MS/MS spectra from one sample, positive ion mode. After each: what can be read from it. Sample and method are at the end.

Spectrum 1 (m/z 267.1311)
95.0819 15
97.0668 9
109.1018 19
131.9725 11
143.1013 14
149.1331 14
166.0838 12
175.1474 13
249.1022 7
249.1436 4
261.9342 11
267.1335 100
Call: Ion formula probably C13H19N2O4+. A better scan would help confirm this. RT 1.6 min.

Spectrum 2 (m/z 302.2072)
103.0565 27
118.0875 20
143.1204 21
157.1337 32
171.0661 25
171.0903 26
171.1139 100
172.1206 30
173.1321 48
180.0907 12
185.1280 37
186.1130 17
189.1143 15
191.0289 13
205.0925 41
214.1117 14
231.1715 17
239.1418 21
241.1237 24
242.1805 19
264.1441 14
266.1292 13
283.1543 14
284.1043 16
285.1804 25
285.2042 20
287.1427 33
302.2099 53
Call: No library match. No confident formula. Losses from the precursor: NH3 to 285.1804. RT 2.3 min.

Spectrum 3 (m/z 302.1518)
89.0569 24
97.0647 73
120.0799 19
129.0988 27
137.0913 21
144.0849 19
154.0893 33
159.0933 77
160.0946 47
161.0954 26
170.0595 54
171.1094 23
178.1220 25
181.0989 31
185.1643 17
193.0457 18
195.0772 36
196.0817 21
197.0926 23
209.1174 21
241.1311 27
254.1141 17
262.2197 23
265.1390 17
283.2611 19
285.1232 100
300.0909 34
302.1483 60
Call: Ion formula probably C16H20N3O3+. A better scan would help confirm this. RT 2.5 min.

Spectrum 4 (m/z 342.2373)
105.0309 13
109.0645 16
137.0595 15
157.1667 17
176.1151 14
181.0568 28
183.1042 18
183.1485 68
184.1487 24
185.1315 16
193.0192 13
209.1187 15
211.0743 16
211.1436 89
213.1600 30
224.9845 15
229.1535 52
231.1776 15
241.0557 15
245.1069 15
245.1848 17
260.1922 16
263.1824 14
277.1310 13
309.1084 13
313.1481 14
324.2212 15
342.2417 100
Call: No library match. Ranked ion formulas (unconfirmed): C17H32N3O4+ (score 0.15, explains 57%). RT 2.7 min.

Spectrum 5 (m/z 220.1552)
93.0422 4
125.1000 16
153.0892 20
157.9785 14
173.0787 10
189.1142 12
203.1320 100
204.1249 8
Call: Ion formula probably C10H22NO4+. RT 3.9 min.

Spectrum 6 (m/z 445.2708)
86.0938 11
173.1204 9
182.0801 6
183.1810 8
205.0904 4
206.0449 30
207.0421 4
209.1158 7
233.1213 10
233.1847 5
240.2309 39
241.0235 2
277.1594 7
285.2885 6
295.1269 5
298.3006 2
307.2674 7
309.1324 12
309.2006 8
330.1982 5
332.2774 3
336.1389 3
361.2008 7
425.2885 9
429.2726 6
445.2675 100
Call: [M+Na]+ of C20H42N2O5S; probably CCCCCCCCCCCC(=O)NCCC[N+](C)(C)CC(O)CS(=O)(=O)[O-] or a near isomer. Likely class: Fatty Acyls. This ion alone may not settle the call. RT 4.6 min.
Peak formulas, by exact mass: 445.2675 C20H42N2NaO5S+ precursor; 332.2774 C18H38NO4+; 285.2885 C17H37N2O+; 240.2309 C15H30NO+; 233.1847 C11H25N2O3+; 233.1213 C11H21O3S+; 205.0904 C9H17O3S+; 182.0801 C9H12NO3+

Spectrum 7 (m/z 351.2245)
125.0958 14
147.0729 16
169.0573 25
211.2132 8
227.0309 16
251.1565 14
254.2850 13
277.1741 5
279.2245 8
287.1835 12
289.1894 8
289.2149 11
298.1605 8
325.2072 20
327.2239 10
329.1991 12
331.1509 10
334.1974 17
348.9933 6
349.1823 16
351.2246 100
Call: The ion is C17H32N2NaO4+. This ion alone may not settle the call. RT 5.0 min.

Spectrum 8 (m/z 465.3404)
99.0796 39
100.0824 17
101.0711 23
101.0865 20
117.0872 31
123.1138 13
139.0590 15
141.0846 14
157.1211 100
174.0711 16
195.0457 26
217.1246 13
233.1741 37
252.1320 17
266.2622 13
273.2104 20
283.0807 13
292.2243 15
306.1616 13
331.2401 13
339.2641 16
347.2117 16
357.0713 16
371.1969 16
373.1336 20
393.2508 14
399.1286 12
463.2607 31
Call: Ion formula probably C24H49O8+. RT 5.4 min.

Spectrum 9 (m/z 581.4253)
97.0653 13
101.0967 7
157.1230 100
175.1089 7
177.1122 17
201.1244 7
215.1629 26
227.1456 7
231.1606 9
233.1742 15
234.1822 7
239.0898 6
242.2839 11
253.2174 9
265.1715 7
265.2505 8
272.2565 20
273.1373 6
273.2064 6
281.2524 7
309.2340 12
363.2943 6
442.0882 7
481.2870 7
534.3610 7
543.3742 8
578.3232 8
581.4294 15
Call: Ion formula probably C30H61O10+. RT 6.0 min.
Peak formulas, by exact mass: 581.4294 C30H61O10+ precursor; 273.2064 C15H29O4+; 265.2505 C18H33O+; 253.2174 C16H29O2+; 239.0898 C12H15O5+; 233.1742 C12H25O4+; 231.1606 C12H23O4+; 215.1629 C12H23O3+; 177.1122 C8H17O4+; 157.1230 C9H17O2+; 101.0967 C6H13O+; 97.0653 C6H9O+

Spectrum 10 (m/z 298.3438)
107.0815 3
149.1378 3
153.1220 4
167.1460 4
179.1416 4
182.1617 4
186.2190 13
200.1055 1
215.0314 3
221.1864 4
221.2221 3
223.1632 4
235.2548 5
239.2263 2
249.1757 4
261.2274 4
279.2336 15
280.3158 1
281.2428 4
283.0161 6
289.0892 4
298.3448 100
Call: Ion formula probably C20H44N+. A better scan would help confirm this. RT 6.3 min.

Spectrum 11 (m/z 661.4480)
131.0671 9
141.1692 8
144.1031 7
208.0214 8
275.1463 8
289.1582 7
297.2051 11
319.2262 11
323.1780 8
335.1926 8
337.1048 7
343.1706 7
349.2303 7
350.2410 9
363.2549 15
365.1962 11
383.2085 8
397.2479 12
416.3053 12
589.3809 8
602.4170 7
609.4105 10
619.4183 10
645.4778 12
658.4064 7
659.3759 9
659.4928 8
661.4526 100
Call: Ion formula probably C33H66NaO11+. This ion alone may not settle the call. RT 6.4 min.

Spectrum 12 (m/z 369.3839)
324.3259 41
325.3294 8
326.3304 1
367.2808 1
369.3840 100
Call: [M+H]+ of C23H48N2O; probably Stearamidopropyl dimethylamine, CCCCCCCCCCCCCCCCCC(=O)NCCCN(C)C or a near isomer. Likely class: Fatty Acyls. RT 6.7 min.
Peak formulas, by exact mass: 369.3840 C23H49N2O+ precursor; 324.3259 C21H42NO+ (C2H7N lost)
Possible structures for C23H48N2O [M+H]+ (probability): Stearamidopropyl dimethylamine, CCCCCCCCCCCCCCCCCC(=O)NCCCN(C)C 80%; other 20%

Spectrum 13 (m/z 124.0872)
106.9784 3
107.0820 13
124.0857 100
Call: Ion formula probably C6H10N3+. A better scan would help confirm this. RT 7.2 min.

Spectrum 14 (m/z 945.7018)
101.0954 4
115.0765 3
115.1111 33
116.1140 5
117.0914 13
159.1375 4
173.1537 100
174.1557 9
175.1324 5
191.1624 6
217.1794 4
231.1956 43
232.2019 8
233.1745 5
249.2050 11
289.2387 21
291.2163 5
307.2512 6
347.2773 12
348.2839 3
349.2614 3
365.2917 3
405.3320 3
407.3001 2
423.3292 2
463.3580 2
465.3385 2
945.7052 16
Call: Ion formula probably C49H101O16+. Likely class: Organooxygen compounds. RT 8.1 min.
Peak formulas, by exact mass: 945.7052 C49H101O16+ precursor; 347.2773 C19H39O5+; 291.2163 C15H31O5+; 289.2387 C16H33O4+; 249.2050 C13H29O4+; 233.1745 C12H25O4+; 231.1956 C13H27O3+; 191.1624 C10H23O3+; 175.1324 C9H19O3+; 173.1537 C10H21O2+; 117.0914 C6H13O2+; 115.1111 C7H15O+
Possible structures for C49H100O16 [M+H]+ (probability): CCCCOC(C)COC(C)COC(C)COC(C)COC(C)COC(C)COC(C)COC(C)COC(C)COC(C)COC(C)COC(C)COC(C)COC(C)COC(C)CO 11%; CCCCOCC(C)OCC(C)OCC(C)OCC(C)OCC(C)OCC(C)OCC(C)OCC(C)OCC(C)OCC(C)OCC(C)OCC(C)OCC(C)OCC(C)OCC(C)O (in silico) 7%; CC(C)COC(C)COC(C)COC(C)COC(C)COC(C)COC(C)COC(C)COC(C)COC(C)COC(C)COC(C)COC(C)COC(C)COC(C)COC(C)CO 6%; other 76%

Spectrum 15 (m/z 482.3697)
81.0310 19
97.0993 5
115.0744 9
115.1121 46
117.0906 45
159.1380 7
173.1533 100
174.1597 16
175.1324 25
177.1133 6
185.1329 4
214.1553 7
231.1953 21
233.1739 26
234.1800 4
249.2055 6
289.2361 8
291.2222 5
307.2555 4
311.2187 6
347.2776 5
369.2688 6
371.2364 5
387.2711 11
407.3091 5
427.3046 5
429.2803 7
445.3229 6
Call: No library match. Ranked ion formulas (unconfirmed): C24H52NO8+ (score 0.34, explains 79%). Low-mass fragments fit 174.1597 C8H20N3O+. RT 8.1 min.

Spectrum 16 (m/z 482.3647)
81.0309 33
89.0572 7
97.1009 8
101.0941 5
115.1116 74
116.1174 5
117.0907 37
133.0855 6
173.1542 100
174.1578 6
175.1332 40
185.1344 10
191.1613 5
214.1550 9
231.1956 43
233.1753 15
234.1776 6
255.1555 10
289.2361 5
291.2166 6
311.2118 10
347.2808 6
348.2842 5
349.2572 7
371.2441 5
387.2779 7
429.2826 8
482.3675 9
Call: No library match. No confident formula. Low-mass fragments fit 173.1542 C10H21O2+, 97.1009 C7H13+. RT 8.1 min.

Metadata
Organism or sample type: Homo sapiens
MS platform: maXis
Preparation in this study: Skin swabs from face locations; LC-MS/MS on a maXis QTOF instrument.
Treatment: Colgate facial cleanser
Material: facial skin swab
Time: day 14, 0 hours after use
Data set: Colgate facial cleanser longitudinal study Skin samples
Keywords: Facial cleanser, skin, temporal
Repository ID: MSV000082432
